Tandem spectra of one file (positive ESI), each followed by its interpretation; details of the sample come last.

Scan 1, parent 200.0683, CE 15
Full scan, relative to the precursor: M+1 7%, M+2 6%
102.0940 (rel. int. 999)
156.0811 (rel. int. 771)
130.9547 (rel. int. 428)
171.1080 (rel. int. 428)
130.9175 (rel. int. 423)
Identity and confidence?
Tentative composition C7H15KNO3+. Another ion of the same compound would help confirm this. Some main peaks are unassigned, so the spectrum may be mixed. Retention 584 s.

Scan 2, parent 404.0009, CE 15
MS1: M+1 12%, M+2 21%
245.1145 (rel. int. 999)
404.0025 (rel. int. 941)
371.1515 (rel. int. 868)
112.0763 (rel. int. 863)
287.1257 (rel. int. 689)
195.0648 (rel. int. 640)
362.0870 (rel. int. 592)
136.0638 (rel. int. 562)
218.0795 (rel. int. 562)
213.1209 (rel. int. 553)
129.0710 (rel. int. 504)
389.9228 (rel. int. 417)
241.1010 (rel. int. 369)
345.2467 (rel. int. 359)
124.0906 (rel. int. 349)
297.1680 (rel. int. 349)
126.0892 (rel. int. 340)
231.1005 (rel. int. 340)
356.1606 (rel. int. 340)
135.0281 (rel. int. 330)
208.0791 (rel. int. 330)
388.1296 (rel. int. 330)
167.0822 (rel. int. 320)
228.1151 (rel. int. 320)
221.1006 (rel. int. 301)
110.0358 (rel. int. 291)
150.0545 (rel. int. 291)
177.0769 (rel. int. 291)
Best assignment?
Low-mass fragments fit 167.0822 C8H11N2O2+, 112.0763 C6H10NO+. Retention 629 s.

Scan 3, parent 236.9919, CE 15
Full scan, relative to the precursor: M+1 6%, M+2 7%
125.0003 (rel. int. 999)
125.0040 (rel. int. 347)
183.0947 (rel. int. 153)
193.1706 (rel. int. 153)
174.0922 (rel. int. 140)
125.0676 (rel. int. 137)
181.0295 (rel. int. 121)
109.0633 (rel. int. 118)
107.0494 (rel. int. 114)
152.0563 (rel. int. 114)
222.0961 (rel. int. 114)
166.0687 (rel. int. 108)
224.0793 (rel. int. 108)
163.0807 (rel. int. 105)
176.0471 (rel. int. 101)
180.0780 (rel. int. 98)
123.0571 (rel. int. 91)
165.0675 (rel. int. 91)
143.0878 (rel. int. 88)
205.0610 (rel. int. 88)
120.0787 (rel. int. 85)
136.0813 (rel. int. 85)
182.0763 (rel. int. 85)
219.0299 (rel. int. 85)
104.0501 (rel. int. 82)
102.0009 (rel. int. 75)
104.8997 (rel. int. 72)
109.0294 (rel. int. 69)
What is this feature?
No annotation. Retention 649 s.

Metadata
Acquired on: Waters SYNAPT G2-S
